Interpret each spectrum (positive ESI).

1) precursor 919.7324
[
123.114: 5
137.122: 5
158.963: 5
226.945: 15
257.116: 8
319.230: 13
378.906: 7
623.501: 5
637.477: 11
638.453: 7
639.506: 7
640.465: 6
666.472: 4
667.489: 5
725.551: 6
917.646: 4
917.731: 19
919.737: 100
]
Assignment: Best ion formula, uncertain: C57H100NaO7+. The call may need more than this one scan. Observed at 592 s.

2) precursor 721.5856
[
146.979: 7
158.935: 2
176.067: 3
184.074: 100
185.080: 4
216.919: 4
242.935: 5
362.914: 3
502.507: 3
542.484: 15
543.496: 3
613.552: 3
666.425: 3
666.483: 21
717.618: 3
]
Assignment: A weak lead: PC O-31:1, C39H78NO7P, [M+NH4]+. Observed at 629 s.

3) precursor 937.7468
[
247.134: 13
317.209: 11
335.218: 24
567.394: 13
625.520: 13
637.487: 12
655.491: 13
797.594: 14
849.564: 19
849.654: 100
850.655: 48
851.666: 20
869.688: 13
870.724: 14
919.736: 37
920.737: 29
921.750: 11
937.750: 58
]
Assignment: Precursor loses H2O to 919.736, C5H8 to 869.688. Observed at 641 s.

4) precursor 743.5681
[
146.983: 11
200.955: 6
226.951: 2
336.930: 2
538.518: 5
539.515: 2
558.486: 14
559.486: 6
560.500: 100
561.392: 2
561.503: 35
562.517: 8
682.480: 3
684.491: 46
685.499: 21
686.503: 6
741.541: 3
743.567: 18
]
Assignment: Likely the lipid SM 34:0;O3 (C39H81N2O7P, [M+Na]+). Observed at 731 s.
Assigned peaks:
  743.567 C39H81N2NaO7P+ precursor
  684.491 C36H72NNaO7P+ (loss of C3H9N)
  538.518 C34H68NO3+
  146.983 C4H4O4P+

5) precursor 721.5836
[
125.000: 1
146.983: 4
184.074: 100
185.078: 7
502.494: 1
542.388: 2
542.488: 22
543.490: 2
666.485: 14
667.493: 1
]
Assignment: A weak lead: PC O-31:1, C39H78NO7P, [M+NH4]+. Observed at 731 s.
Assigned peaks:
  184.074 C5H15NO4P+
  146.983 C4H4O4P+

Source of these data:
Source given for the study: animalia
MS platform: maXis
Preparation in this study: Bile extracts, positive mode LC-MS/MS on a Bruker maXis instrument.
Method: positive mode LC-MS/MS, maXis
Material: bile
Data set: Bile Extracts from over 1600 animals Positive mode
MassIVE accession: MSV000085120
